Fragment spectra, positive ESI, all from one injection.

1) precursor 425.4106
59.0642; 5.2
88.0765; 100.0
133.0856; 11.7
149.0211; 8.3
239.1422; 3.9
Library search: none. Ranked ion formulas (unconfirmed): C26H53N2O2+, score 0.18. Low-mass fragments fit 88.0765 C4H10NO+. Elutes at 4.6 min.

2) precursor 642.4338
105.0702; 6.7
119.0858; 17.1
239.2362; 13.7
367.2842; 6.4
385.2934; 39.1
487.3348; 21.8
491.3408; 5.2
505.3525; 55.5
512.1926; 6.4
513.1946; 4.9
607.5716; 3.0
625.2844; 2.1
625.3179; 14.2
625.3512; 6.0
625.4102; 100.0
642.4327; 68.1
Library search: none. No confident formula. Losses from the precursor: NH3 to 625.4102. Low-mass fragments fit 119.0858 C9H11+, 105.0702 C8H9+. Elutes at 4.7 min.

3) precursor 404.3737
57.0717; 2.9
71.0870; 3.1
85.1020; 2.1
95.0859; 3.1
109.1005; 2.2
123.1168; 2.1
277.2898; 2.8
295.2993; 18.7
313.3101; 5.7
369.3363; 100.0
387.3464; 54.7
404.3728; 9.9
Fragment formulas: 387.3464 C23H47O4+, 369.3363 C23H45O3+, 295.2993 C20H39O+. Tentatively the lipid MG 20:0 (C23H46O4, [M+NH4]+). (p = 0.52). Elutes at 4.7 min.

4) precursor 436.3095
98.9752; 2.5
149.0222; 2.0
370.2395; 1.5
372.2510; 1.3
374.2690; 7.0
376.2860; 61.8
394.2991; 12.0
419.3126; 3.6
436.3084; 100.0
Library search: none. Ranked ion formulas (unconfirmed): C22H46NO5S+, score 0.10. Losses from the precursor: C2H2O to 394.2991. Elutes at 4.6 min.

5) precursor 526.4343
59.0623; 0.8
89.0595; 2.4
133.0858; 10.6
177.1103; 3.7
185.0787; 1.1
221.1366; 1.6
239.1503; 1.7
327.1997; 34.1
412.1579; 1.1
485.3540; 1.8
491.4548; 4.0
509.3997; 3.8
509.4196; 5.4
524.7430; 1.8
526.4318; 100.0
C27H60NO8+; most likely C27H56O8 as [M+NH4]+. No structure assigned. This scan alone may not settle the call. (p = 0.83). Elutes at 5.2 min.
Ranked candidates for C27H56O8 [M+NH4]+: 7% CCCCCCCCCCCCCOCCOCCOCCOCCOCCOCCOCCO; 5% CCCCCCCCCCCC(C)OCCOCCOCCOCCOCCOCCOCCO (in silico); 88% something else

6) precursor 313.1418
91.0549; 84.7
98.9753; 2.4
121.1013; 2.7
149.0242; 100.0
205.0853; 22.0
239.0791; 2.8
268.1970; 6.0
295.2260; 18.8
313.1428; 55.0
[M+H]+ of C19H20O4; probably Benzyl butyl phthalate, CCCCOC(=O)c1ccccc1C(=O)OCc1ccccc1 or a near isomer. Likely class: Benzene and substituted derivatives. (p = 0.80). Elutes at 4.6 min.
Ranked candidates for C19H20O4 [M+H]+: 46% Benzyl butyl phthalate, CCCCOC(=O)c1ccccc1C(=O)OCc1ccccc1; 54% something else

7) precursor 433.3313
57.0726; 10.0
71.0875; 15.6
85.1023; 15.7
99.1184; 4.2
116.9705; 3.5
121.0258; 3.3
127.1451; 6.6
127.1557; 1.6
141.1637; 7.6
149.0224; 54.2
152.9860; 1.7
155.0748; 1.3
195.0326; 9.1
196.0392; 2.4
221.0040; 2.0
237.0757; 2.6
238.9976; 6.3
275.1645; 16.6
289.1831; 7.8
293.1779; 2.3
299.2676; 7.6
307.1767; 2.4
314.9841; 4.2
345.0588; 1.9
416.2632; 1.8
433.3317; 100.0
Ion formula C27H45O4+; adduct and structure open. This scan alone may not settle the call. Elutes at 5.2 min.

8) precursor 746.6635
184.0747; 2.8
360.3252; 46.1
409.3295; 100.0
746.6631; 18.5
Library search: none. Ranked ion formulas (unconfirmed): C47H88NO5+, score 0.63. If right, neutral C47H84O5, [M+NH4]+. Assuming C47H88NO5+: assigned ions: 409.3295 C25H45O4+, 360.3252 C24H42NO+. Elutes at 4.7 min.

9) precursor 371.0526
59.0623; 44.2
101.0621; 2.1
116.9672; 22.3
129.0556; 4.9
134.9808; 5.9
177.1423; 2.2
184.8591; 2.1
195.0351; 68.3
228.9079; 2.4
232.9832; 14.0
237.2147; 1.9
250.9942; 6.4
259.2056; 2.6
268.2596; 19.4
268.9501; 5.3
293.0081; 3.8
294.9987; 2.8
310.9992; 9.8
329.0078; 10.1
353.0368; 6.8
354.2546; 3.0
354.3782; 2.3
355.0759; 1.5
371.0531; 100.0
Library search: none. No confident formula. Losses from the precursor: C3H6 to 329.0078. Low-mass fragments fit 129.0556 C6H9O3+. Elutes at 5.1 min.

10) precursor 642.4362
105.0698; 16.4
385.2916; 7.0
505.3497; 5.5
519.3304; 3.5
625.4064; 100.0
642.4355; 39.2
Main product ions: 625.4064 C38H57O7+, 505.3497 C30H49O6+, 105.0698 C8H9+. Ion formula probably C38H60NO7+. (p = 0.51). Elutes at 5.1 min.
Ranked candidates for C38H56O7 [M+NH4]+: 10% CCCCCCCCCCCCCCCC(=O)OCC(O)C1OC(c2ccc(C)cc2)OC2COC(c3ccc(C)cc3)OC21 (in silico); 90% something else

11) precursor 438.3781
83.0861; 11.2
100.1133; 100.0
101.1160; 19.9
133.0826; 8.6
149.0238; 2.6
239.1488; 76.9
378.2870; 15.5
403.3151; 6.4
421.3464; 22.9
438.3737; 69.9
Ion formula probably C23H52NO6+. This spectrum alone may not be enough to confirm it. Elutes at 4.6 min.

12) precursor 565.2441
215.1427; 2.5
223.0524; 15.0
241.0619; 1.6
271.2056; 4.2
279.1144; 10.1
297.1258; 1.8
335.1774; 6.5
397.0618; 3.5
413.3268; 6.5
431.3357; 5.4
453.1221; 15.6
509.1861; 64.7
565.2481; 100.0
Fragment formulas: 509.1861 C25H35O7P2+, 453.1221 C21H27O7P2+, 223.0524 C11H12O3P+. Ion formula probably C29H43O7P2+. (p = 0.58). Elutes at 4.8 min.

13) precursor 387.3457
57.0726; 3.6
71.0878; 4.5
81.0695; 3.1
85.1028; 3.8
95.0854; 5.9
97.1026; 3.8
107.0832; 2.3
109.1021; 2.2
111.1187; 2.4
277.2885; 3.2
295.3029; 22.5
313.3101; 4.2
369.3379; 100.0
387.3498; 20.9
Ion formula probably C23H47O4+. This scan alone may not settle the call. (p = 0.66). Elutes at 4.7 min.

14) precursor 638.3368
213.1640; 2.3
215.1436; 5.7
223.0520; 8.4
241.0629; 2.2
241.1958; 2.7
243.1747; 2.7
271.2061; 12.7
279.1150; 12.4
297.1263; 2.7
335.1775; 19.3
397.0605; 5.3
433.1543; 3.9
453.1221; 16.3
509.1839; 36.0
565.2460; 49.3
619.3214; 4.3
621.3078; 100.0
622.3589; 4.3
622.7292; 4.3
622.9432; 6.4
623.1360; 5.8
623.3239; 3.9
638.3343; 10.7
Fragment formulas: 621.3078 C33H51O7P2+, 565.2460 C29H43O7P2+, 509.1839 C25H35O7P2+, 453.1221 C21H27O7P2+. Ion formula probably C33H54NO7P2+. (p = 0.59). Elutes at 4.8 min.
Ranked candidates for C33H50O7P2 [M+NH4]+: 39% CC(C)(C)c1ccc(OP2OCC3(CO2)COP(=O)(Oc2ccc(C(C)(C)C)cc2C(C)(C)C)OC3)c(C(C)(C)C)c1; 61% something else

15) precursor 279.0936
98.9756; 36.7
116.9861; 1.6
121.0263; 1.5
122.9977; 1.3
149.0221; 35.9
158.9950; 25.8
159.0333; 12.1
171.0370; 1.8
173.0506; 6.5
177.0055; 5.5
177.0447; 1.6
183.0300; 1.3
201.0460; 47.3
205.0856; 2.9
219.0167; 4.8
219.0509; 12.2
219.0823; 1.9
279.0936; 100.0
Triphenylphosphine oxide, O=P(c1ccccc1)(c1ccccc1)c1ccccc1 or a close isomer (C18H15OP, [M+H]+). Elutes at 4.5 min.

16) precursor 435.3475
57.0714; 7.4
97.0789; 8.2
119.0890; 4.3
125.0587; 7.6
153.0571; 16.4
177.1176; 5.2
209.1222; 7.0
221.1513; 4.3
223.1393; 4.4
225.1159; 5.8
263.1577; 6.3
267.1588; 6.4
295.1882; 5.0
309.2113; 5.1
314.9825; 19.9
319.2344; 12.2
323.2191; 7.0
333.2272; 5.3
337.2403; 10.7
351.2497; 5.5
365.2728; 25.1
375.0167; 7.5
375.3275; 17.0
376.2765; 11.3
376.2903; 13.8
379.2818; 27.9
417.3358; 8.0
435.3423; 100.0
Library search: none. No confident formula. Losses from the precursor: C3H9N to 376.2765, C2H4O2 to 375.3275. Elutes at 4.6 min.

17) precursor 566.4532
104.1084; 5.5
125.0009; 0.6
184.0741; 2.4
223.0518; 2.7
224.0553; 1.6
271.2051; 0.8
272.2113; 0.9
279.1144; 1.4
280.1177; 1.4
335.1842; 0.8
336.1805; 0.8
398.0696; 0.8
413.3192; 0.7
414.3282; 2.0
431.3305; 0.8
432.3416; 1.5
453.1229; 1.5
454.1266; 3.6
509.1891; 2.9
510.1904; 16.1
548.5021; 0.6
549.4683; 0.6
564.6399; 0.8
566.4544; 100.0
Main product ions: 271.2051 C19H27O+, 184.0741 C5H15NO4P+. Ion formula probably C30H65NO6P+. Elutes at 4.9 min.

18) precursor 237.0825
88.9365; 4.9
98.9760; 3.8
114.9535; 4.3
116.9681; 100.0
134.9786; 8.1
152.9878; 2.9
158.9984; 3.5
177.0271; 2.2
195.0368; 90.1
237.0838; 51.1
Probably not a sample metabolite as such: calcium adduct ion, CaC8H21O3S+. (p = 0.93). Elutes at 5.2 min.

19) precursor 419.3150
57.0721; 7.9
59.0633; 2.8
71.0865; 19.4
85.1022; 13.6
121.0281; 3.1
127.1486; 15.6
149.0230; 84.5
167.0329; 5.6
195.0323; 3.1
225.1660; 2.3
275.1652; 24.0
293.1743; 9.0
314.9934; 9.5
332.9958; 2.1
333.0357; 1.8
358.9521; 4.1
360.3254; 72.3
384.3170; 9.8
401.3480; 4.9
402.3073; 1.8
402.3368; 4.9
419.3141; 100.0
Assigned ions: 275.1652 C17H23O3+, 149.0230 C8H5O3+. [M+H]+ of C26H42O4; a weak lead is Diisononyl phthalate, CC(C)CCCCCCOC(=O)c1ccccc1C(=O)OCCCCCCC(C)C or something close to it. Likely class: Benzene and substituted derivatives. (p = 0.53). Elutes at 4.5 min.
Ranked candidates for C26H42O4 [M+H]+: 53% Diisononyl phthalate, CC(C)CCCCCCOC(=O)c1ccccc1C(=O)OCCCCCCC(C)C; 8% Bis(3,5,5-trimethylhexyl) phthalate, CC(CCOC(=O)c1ccccc1C(=O)OCCC(C)CC(C)(C)C)CC(C)(C)C; 6% Dinonyl phthalate, CCCCCCCCCOC(=O)c1ccccc1C(=O)OCCCCCCCCC; 33% something else

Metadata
Organism or sample type: Homo sapiens
Clinical group: healthy control
Material: fasted plasma
Method: positive mode QTOF
Data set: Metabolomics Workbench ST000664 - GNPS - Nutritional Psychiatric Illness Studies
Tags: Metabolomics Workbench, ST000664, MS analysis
